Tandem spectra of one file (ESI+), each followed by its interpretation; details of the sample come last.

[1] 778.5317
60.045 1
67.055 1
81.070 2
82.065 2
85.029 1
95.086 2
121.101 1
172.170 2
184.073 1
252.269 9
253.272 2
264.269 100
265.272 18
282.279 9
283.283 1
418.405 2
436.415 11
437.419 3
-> Tentatively the lipid Hex2Cer 28:1;O2 (C40H75NO13, [M+H]+). Elutes at 6.2 min.
Assigned peaks: 436.415: C28H54NO2+; 282.279: C18H36NO+; 264.269: C18H34N+; 252.269: C17H34N+

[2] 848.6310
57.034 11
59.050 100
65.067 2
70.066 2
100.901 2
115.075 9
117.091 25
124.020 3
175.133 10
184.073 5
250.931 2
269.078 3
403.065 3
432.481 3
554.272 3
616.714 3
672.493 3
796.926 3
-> Likely CC(O)COC(C)COC(C)COC(C)COC(C)COC(C)COC(C)COC(C)COC(C)COC(C)COC(C)COC(C)COC(C)COC(C)CO (C42H86O15, [M+NH4]+). Likely class: Organooxygen compounds. Elutes at 5.3 min.
Assigned peaks: 175.133: C9H19O3+; 117.091: C6H13O2+; 115.075: C6H11O2+; 59.050: C3H7O+; 57.034: C3H5O+
Structure candidates for C42H86O15 [M+NH4]+, most likely first: CC(O)COC(C)COC(C)COC(C)COC(C)COC(C)COC(C)COC(C)COC(C)COC(C)COC(C)COC(C)COC(C)COC(C)CO: 0.78; not listed: 0.22

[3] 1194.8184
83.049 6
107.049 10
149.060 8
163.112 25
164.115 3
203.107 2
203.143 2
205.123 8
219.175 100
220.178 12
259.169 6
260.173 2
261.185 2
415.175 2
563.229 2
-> [M+NH4]+ of C73H108O12; best candidate, uncertain: Antioxidant 1010, CC(C)(C)c1cc(CCC(=O)OCC(COC(=O)CCc2cc(C(C)(C)C)c(O)c(C(C)(C)C)c2)(COC(=O)CCc2cc(C(C)(C)C)c(O)c(C(C)(C)C)c2)COC(=O)CCc2cc(C(C)(C)C)c(O)c(C(C)(C)C)c2)cc(C(C)(C)C)c1O. Elutes at 6.3 min.
Assigned peaks: 259.169: C17H23O2+; 219.175: C15H23O+; 205.123: C13H17O2+; 163.112: C11H15O+; 149.060: C9H9O2+; 107.049: C7H7O+; 83.049: C5H7O+
Structure candidates for C73H108O12 [M+NH4]+, most likely first: Antioxidant 1010, CC(C)(C)c1cc(CCC(=O)OCC(COC(=O)CCc2cc(C(C)(C)C)c(O)c(C(C)(C)C)c2)(COC(=O)CCc2cc(C(C)(C)C)c(O)c(C(C)(C)C)c2)COC(=O)CCc2cc(C(C)(C)C)c(O)c(C(C)(C)C)c2)cc(C(C)(C)C)c1O: 0.56; not listed: 0.44

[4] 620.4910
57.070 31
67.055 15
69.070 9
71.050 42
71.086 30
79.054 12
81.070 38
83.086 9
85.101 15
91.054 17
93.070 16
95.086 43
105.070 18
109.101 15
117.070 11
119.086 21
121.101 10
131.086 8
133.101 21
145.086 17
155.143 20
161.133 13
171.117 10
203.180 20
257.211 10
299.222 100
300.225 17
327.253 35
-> Tentative formulas, best first: C37H66NO6+, score 0.44; C34H70NO6S+, score 0.10. Fragments with one fitting formula: 171.117 C13H15+, 161.133 C12H17+, 155.143 C10H19O+, 145.086 C7H13O3+, 133.101 C10H13+, 131.086 C10H11+, 121.101 C9H13+, 119.086 C9H11+, 117.070 C9H9+, 109.101 C8H13+, 105.070 C8H9+, 95.086 C7H11+, 93.070 C7H9+, 91.054 C7H7+, 85.101 C6H13+, 83.086 C6H11+, 81.070 C6H9+, 79.054 C6H7+, 71.086 C5H11+, 71.050 C4H7O+, 69.070 C5H9+, 67.055 C5H7+, 57.070 C4H9+. Elutes at 7.1 min.

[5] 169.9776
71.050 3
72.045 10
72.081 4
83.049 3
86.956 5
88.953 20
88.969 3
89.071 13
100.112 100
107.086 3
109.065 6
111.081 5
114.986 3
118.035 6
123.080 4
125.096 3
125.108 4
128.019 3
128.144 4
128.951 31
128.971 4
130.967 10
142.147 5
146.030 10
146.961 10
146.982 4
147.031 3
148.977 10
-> Likely iron adduct ion: FeC4H6N2O2+. Elutes at 5.4 min.

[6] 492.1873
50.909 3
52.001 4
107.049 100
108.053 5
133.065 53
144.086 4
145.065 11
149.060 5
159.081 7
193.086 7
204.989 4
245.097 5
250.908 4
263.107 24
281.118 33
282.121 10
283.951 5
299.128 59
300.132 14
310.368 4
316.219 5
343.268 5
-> [M+NH4]+ of C24H26O10; a weak lead is Enterolactone 3''-glucuronide, O=C1OCC(Cc2cccc(OC3OC(C(=O)O)C(O)C(O)C3O)c2)C1Cc1cccc(O)c1 or something close to it. Elutes at 3.0 min.
Assigned peaks: 299.128: C18H19O4+; 281.118: C18H17O3+; 263.107: C18H15O2+; 245.097: C18H13O+; 193.086: C11H13O3+; 159.081: C11H11O+; 149.060: C9H9O2+; 145.065: C10H9O+; 133.065: C9H9O+; 107.049: C7H7O+
Structure candidates for C24H26O10 [M+NH4]+, most likely first: Enterolactone 3''-glucuronide, O=C1OCC(Cc2cccc(OC3OC(C(=O)O)C(O)C(O)C3O)c2)C1Cc1cccc(O)c1: 0.26; Enterolactone 3'-glucuronide, O=C1OCC(Cc2cccc(O)c2)C1Cc1cccc(OC2OC(C(=O)O)C(O)C(O)C2O)c1: 0.24; not listed: 0.50

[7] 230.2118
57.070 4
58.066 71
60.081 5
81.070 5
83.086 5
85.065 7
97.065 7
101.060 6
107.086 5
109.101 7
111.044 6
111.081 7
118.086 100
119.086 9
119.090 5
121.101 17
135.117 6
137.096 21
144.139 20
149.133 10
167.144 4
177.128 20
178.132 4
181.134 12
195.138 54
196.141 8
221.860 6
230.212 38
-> Tentative composition C13H28NO2+. Elutes at 3.5 min.
Assigned peaks: 230.212: C13H28NO2+ (precursor); 167.144: C11H19O+ loss of C2H9NO; 149.133: C11H17+ loss of C2H11NO2; 144.139: C8H18NO+ loss of C5H10O; 135.117: C10H15+ loss of C3H13NO2; 121.101: C9H13+; 119.086: C9H11+; 118.086: C5H12NO2+; 111.081: C7H11O+; 109.101: C8H13+; 107.086: C8H11+; 101.060: C5H9O2+; 97.065: C6H9O+; 85.065: C5H9O+; 83.086: C6H11+; 81.070: C6H9+; 60.081: C3H10N+; 58.066: C3H8N+; 57.070: C4H9+

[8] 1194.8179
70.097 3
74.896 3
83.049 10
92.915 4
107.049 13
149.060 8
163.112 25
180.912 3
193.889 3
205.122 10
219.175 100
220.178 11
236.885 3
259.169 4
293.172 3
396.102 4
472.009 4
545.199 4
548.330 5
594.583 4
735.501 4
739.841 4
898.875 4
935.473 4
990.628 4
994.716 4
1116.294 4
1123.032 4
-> [M+NH4]+ of C73H108O12; best candidate, uncertain: Antioxidant 1010, CC(C)(C)c1cc(CCC(=O)OCC(COC(=O)CCc2cc(C(C)(C)C)c(O)c(C(C)(C)C)c2)(COC(=O)CCc2cc(C(C)(C)C)c(O)c(C(C)(C)C)c2)COC(=O)CCc2cc(C(C)(C)C)c(O)c(C(C)(C)C)c2)cc(C(C)(C)C)c1O. Elutes at 5.6 min.
Assigned peaks: 735.501: C49H67O5+; 259.169: C17H23O2+; 219.175: C15H23O+; 205.122: C13H17O2+; 163.112: C11H15O+; 149.060: C9H9O2+; 107.049: C7H7O+; 83.049: C5H7O+
Structure candidates for C73H108O12 [M+NH4]+, most likely first: Antioxidant 1010, CC(C)(C)c1cc(CCC(=O)OCC(COC(=O)CCc2cc(C(C)(C)C)c(O)c(C(C)(C)C)c2)(COC(=O)CCc2cc(C(C)(C)C)c(O)c(C(C)(C)C)c2)COC(=O)CCc2cc(C(C)(C)C)c(O)c(C(C)(C)C)c2)cc(C(C)(C)C)c1O: 0.53; not listed: 0.47

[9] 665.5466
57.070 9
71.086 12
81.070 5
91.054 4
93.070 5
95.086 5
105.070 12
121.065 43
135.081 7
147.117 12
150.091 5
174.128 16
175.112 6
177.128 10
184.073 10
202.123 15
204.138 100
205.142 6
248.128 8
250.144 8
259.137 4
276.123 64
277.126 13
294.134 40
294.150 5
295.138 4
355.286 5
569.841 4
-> Tentative formulas, best first: C39H73N2O6+, score 0.58. Under C39H73N2O6+: main product ions: 355.286 C21H39O4+, 294.150 C19H20NO2+, 294.134 C15H20NO5+, 276.123 C15H18NO4+, 250.144 C14H20NO3+, 248.128 C14H18NO3+, 204.138 C13H18NO+, 202.123 C13H16NO+, 177.128 C12H17O+, 175.112 C12H15O+, 174.128 C12H16N+, 150.091 C9H12NO+, 147.117 C11H15+, 135.081 C9H11O+, 121.065 C8H9O+, 105.070 C8H9+, 95.086 C7H11+, 93.070 C7H9+, 91.054 C7H7+, 81.070 C6H9+, 71.086 C5H11+, 57.070 C4H9+. Elutes at 6.5 min.

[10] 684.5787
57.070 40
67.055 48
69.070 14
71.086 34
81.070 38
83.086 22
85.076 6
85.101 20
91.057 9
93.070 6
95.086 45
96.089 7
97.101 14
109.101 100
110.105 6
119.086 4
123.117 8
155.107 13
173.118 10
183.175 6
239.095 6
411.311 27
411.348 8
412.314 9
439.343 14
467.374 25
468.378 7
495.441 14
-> Tentative composition C40H78NO7+. Elutes at 7.1 min.
Assigned peaks: 495.441: C31H59O4+; 467.374: C28H51O5+; 439.343: C26H47O5+; 411.348: C25H47O4+; 411.311: C24H43O5+; 183.175: C12H23O+; 173.118: C9H17O3+; 155.107: C9H15O2+; 123.117: C9H15+; 119.086: C9H11+; 109.101: C8H13+; 97.101: C7H13+; 95.086: C7H11+; 93.070: C7H9+; 85.101: C6H13+; 83.086: C6H11+; 81.070: C6H9+; 71.086: C5H11+; 69.070: C5H9+; 67.055: C5H7+; 57.070: C4H9+

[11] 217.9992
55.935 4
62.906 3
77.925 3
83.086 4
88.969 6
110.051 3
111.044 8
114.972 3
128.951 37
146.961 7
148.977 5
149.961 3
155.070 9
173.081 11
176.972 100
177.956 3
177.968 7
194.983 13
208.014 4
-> Reads as inorganic or metal-containing ion. Elutes at 4.4 min.

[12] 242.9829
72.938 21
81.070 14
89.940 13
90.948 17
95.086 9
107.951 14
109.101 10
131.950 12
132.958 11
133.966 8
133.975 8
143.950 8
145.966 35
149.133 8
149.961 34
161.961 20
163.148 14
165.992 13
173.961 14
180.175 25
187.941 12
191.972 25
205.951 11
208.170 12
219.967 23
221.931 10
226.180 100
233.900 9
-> No confident match or formula. Elutes at 3.7 min.

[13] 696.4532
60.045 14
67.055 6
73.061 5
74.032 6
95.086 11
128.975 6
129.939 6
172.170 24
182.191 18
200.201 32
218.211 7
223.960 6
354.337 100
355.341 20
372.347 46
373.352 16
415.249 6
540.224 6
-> Probably Hex2Cer 22:0;O2, C34H65NO13, as [M+H]+. Elutes at 4.9 min.
Assigned peaks: 372.347: C22H46NO3+; 354.337: C22H44NO2+; 218.211: C12H28NO2+; 200.201: C12H26NO+; 182.191: C12H24N+; 172.170: C10H22NO+; 95.086: C7H11+; 67.055: C5H7+; 60.045: C2H6NO+

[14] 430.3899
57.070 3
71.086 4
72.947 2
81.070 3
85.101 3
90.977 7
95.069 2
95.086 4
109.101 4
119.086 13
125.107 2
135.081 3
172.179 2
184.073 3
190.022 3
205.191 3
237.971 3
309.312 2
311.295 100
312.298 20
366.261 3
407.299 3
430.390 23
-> [M]+ of C25H52NO4; a weak lead is bis(2-hydroxyethyl)-methyl-(2-octadecanoyloxyethyl)azanium, CCCCCCCCCCCCCCCCCC(=O)OCC[N+](C)(CCO)CCO or something close to it. Elutes at 5.6 min.
Assigned peaks: 430.390: C25H52NO4+ (precursor); 311.295: C20H39O2+; 119.086: C9H11+
Structure candidates, most likely first: bis(2-hydroxyethyl)-methyl-(2-octadecanoyloxyethyl)azanium, CCCCCCCCCCCCCCCCCC(=O)OCC[N+](C)(CCO)CCO as [M]+: 0.58; 2-(2-prop-2-enoxyethoxy)ethyl octadecanoate, C=CCOCCOCCOC(=O)CCCCCCCCCCCCCCCCC as [M+NH4]+: 0.04; 2-[2-[2-(methylamino)ethoxy]ethoxy]ethyl octadecanoate, CCCCCCCCCCCCCCCCCC(=O)OCCOCCOCCNC as [M+H]+: 0.03; not listed: 0.35

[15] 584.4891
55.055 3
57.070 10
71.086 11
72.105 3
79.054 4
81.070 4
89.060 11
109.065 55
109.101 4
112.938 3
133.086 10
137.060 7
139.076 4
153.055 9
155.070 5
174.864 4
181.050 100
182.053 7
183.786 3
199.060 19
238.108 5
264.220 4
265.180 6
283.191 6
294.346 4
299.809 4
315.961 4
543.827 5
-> Fragments with one fitting formula: 155.070 C8H11O3+, 153.055 C8H9O3+, 133.086 C6H13O3+, 109.065 C7H9O+, 89.060 C4H9O2+, 71.086 C5H11+, 57.070 C4H9+. Elutes at 7.0 min.

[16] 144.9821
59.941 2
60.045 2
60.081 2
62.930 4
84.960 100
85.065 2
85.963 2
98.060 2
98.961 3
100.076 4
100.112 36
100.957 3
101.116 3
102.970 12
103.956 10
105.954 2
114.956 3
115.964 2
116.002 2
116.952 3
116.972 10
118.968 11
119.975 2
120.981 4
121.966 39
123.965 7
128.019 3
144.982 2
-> Reads as inorganic or metal-containing ion. Elutes at 2.8 min.

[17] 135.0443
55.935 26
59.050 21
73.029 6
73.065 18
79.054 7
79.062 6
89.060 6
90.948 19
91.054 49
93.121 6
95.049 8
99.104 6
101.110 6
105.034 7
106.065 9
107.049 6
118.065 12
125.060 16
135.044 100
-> The ion is C8H7O2+. Elutes at 2.3 min.

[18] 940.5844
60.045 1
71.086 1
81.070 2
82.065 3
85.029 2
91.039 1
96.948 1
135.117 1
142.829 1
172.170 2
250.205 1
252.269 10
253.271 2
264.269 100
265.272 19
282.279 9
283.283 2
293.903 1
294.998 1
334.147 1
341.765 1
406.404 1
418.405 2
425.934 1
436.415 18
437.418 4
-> Ion C46H86NO18+, likely [M+H]+ of C46H85NO18; structure open. Elutes at 5.9 min.
Assigned peaks: 436.415: C28H54NO2+; 282.279: C18H36NO+; 264.269: C18H34N+; 252.269: C17H34N+
Structure candidates for C46H85NO18 [M+H]+, most likely first: CCCCCCCCCCCCCC=CC(O)C(COC1OC(CO)C(OC2OC(CO)C(OC3OC(CO)C(O)C(O)C3O)C(O)C2O)C(O)C1O)NC(=O)CCCCCCCCC: 0.30; iGb3Cer d18:1/10:0, CCCCCCCCCCCCCC=CC(O)C(COC1OC(CO)C(OC2OC(CO)C(O)C(OC3OC(CO)C(O)C(O)C3O)C2O)C(O)C1O)NC(=O)CCCCCCCCC: 0.23; not listed: 0.47

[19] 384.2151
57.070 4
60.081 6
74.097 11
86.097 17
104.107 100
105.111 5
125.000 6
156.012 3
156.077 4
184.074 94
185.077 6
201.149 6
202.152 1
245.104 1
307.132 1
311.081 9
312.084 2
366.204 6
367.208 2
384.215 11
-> Tentatively the lipid LPC 8:0 (C16H34NO7P, [M+H]+). Elutes at 3.2 min.
Assigned peaks: 384.215: C16H35NO7P+ (precursor); 366.204: C16H33NO6P+ loss of H2O; 201.149: C11H21O3+; 184.074: C5H15NO4P+; 125.000: C2H6O4P+; 104.107: C5H14NO+; 86.097: C5H12N+; 74.097: C4H12N+; 60.081: C3H10N+

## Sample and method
Species: Mus musculus
MS platform: Q Exactive
Sample metadata: method: C18 positive mode DDA Q Exactive
Project: Maternal Infant Mouse Antibiotics
